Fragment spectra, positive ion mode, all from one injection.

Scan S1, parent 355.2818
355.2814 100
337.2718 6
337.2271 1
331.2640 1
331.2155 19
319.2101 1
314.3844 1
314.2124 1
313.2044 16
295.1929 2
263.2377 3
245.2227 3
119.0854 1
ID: Ion formula C19H40NaO4+; adduct and structure open. Another ion of the same compound would help confirm this. RT 2.2 min.

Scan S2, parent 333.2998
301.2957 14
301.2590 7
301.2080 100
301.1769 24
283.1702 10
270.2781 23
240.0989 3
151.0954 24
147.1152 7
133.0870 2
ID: Ion formula C19H41O4+; adduct and structure open. This scan alone may not settle the call. Much of the strong signal is not assigned to this ion. RT 2.3 min.

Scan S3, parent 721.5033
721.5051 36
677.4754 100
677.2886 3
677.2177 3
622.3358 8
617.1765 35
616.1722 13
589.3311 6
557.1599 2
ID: Ion formula probably C36H74NaO12+. Another ion of the same compound would help confirm this. RT 2.3 min.

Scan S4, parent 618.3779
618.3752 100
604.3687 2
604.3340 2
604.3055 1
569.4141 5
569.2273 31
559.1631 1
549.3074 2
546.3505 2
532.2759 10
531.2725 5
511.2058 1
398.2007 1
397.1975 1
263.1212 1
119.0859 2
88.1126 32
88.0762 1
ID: Fragments with one fitting formula: 119.0859 C9H11+, 88.1126 C5H14N+. RT 2.2 min.

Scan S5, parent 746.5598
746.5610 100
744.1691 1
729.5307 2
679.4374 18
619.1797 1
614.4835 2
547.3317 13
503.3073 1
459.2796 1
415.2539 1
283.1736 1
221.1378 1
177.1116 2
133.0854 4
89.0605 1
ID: Ion formula probably C37H80NO13+. RT 1.9 min.

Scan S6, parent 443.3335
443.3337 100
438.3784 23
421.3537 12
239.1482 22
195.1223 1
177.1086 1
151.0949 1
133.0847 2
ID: Ion formula C23H48NaO6+; adduct and structure open. Another ion of the same compound would help confirm this. RT 2.1 min.

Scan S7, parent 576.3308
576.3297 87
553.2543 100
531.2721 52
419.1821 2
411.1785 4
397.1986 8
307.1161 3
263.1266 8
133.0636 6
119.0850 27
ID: Mass differences fit C2H7N to 531.2721. Fragments with one fitting formula: 119.0850 C9H11+. RT 2.2 min.

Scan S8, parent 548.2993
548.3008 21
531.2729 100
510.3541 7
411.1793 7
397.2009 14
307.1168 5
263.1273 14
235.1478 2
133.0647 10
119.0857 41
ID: C33H42NO6+; most likely C33H38O6 as [M+NH4]+. No structure assigned. Confidence 0.90. RT 2.2 min.
Peak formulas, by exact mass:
- 119.0857: C9H11+
- 133.0647: C9H9O+
- 263.1273: C15H19O4+
- 307.1168: C16H19O6+
- 397.2009: C24H29O5+ (loss of C9H13NO)
- 411.1793: C24H27O6+ (loss of C9H15N)
- 531.2729: C33H39O6+ (loss of NH3)
- 548.3008: C33H42NO6+ (precursor)

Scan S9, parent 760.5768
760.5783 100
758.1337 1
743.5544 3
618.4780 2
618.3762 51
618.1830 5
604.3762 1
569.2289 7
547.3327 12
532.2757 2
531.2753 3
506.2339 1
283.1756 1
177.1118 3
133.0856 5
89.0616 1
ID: Ion formula probably C38H82NO13+. RT 2.2 min.

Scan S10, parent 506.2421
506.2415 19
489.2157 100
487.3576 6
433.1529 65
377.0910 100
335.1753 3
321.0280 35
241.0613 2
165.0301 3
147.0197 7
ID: C23H42NO7P2+; most likely C23H38O7P2 as [M+NH4]+. No structure assigned. Confidence 0.81. RT 2.1 min.
Structure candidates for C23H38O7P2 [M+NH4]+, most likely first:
- CC(C)(C)c1cc(C(C)(C)C)c(OP2OCC3(CO2)COP(=O)(O)OC3)c(C(C)(C)C)c1 (in silico) (0.18)
- none of these (0.82)
Peak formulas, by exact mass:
- 147.0197: C5H8O3P+
- 321.0280: C11H15O7P2+ (loss of C12H27N)
- 377.0910: C15H23O7P2+ (loss of C8H19N)
- 433.1529: C19H31O7P2+ (loss of C4H11N)
- 489.2157: C23H39O7P2+ (loss of NH3)
- 506.2415: C23H42NO7P2+ (precursor)

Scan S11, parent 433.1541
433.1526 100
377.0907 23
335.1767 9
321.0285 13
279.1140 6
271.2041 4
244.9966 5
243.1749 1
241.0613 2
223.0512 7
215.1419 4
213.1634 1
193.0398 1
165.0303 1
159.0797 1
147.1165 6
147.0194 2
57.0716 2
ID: Mass differences fit C4H8 to 377.0907, H3PO4 to 335.1767. Fragments with one fitting formula: 147.1165 C11H15+. RT 2.1 min.

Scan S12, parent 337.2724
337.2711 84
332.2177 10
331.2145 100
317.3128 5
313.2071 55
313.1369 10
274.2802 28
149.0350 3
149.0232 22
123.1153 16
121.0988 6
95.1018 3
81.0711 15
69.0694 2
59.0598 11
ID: Ion formula C21H37O3+; adduct and structure open. This scan alone may not settle the call. Much of the strong signal is not assigned to this ion. RT 2.2 min.

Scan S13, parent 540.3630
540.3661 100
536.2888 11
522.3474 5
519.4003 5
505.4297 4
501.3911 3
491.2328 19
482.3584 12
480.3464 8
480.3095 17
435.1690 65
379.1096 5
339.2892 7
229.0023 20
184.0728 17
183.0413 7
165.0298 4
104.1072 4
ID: Ion formula probably C26H55NO8P+. This scan alone may not settle the call. RT 1.9 min.

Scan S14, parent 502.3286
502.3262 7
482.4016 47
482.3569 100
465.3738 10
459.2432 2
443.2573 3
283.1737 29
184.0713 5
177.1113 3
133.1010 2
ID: Ion formula probably C24H50NNaO6P+. This scan alone may not settle the call. Much of the strong signal is not assigned to this ion. RT 2.0 min.

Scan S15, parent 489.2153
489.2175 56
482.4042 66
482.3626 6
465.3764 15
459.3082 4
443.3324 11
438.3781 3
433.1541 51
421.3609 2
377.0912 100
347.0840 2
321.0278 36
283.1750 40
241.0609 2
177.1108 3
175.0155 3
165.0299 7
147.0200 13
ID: Ion formula probably C23H39O7P2+. Another ion of the same compound would help confirm this. Confidence 0.77. RT 2.2 min.
Peak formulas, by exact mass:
- 147.0200: C5H8O3P+
- 321.0278: C11H15O7P2+ (loss of C12H24)
- 377.0912: C15H23O7P2+ (loss of C8H16)
- 433.1541: C19H31O7P2+ (loss of C4H8)
- 489.2175: C23H39O7P2+ (precursor)

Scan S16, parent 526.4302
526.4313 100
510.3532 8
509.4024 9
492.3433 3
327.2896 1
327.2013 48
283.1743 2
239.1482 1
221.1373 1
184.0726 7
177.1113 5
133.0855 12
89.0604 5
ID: C27H60NO8+; most likely C27H56O8 as [M+NH4]+. No structure assigned. Class: Organooxygen compounds. Confidence 0.90. RT 2.0 min.
Peak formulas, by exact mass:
- 184.0726: C9H12O4+•
- 327.2013: C14H31O8+ (loss of C13H29N)
- 509.4024: C27H57O8+ (loss of NH3)
- 526.4313: C27H60NO8+ (precursor)

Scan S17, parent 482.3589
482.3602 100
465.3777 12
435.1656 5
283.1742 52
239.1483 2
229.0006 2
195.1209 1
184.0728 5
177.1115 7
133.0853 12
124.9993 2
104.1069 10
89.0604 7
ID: Ion formula probably C24H53NO6P+. RT 2.0 min.

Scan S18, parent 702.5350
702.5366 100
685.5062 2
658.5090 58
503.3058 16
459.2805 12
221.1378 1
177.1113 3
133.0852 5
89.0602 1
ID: Ion formula probably C35H76NO12+. This spectrum alone may not be enough to confirm it. RT 1.9 min.

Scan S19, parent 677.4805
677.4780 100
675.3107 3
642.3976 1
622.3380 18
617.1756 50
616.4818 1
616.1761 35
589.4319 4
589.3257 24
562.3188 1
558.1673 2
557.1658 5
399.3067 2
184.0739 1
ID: Ion formula C34H70NaO11+; adduct and structure open. Another ion of the same compound would help confirm this. Much of the strong signal is not assigned to this ion. RT 2.3 min.

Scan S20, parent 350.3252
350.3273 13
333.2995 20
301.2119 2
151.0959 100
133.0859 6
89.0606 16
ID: [M+NH4]+ of C19H40O4; a weak lead is 2-[2-(2-tridecoxyethoxy)ethoxy]ethanol, CCCCCCCCCCCCCOCCOCCOCCO or something close to it. Class: Organooxygen compounds. Confidence 0.51. RT 2.3 min.
Structure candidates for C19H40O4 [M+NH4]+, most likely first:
- 2-[2-(2-tridecoxyethoxy)ethoxy]ethanol, CCCCCCCCCCCCCOCCOCCOCCO (0.51)
- none of these (0.49)
Peak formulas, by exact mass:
- 151.0959: C6H15O4+ (loss of C13H29N)
- 333.2995: C19H41O4+ (loss of NH3)
- 350.3273: C19H44NO4+ (precursor)

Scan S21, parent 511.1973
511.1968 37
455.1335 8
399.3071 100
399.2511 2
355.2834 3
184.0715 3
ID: Ion formula probably C23H38NaO7P2+. Another ion of the same compound would help confirm this. Much of the strong signal is not assigned to this ion. RT 2.2 min.

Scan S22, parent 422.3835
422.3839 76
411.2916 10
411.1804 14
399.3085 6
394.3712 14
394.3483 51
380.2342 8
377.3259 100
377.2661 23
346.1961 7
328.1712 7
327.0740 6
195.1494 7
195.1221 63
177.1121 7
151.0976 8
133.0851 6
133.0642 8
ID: Ion formula probably C23H52NO5+. This spectrum alone may not be enough to confirm it. Confidence 0.61. RT 2.2 min.
Structure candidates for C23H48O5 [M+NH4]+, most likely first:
- 2-[2-[2-(2-pentadecoxyethoxy)ethoxy]ethoxy]ethanol, CCCCCCCCCCCCCCCOCCOCCOCCOCCO (0.26)
- none of these (0.74)
Peak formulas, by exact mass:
- 195.1221: C8H19O5+
- 377.3259: C21H45O5+ (loss of C2H7N)
- 422.3839: C23H52NO5+ (precursor)

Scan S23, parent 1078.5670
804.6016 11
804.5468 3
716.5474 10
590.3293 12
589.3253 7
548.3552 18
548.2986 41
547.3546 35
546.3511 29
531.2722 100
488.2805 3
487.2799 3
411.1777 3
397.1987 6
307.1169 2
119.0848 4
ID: Ion formula probably C66H80NO12+. Another ion of the same compound would help confirm this. Much of the strong signal is not assigned to this ion. RT 2.2 min.

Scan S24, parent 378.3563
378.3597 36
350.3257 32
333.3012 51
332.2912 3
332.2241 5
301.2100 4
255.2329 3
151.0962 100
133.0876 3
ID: C21H48NO4+; most likely C21H44O4 as [M+NH4]+. No structure assigned. Confidence 0.72. RT 2.3 min.
Structure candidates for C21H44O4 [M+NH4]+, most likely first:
- 2-[2-(2-pentadecoxyethoxy)ethoxy]ethanol, CCCCCCCCCCCCCCCOCCOCCOCCO (0.42)
- none of these (0.58)
Peak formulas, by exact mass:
- 151.0962: C6H15O4+
- 333.3012: C19H41O4+ (loss of C2H7N)
- 378.3597: C21H48NO4+ (precursor)

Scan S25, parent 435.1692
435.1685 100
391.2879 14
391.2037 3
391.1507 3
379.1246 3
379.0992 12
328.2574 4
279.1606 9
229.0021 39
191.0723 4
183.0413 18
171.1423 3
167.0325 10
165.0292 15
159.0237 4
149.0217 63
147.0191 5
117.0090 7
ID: Ion formula probably C19H33O7P2+. This scan alone may not settle the call. RT 2.0 min.

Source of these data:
Organism: Mus musculus
Study design: Mouse dams were fed control, Mediterranean or Western high-fat diets, with or without bisphenol A, before and during pregnancy and lactation. Offspring were weaned onto control diet and their plasma was profiled by untargeted LC-MS at 10 months. The study asks whether prenatal diet affects metabolic programming.
Sample metadata: material: plasma; treatment: maternal control diet, no BPA; time: 10 months
Title: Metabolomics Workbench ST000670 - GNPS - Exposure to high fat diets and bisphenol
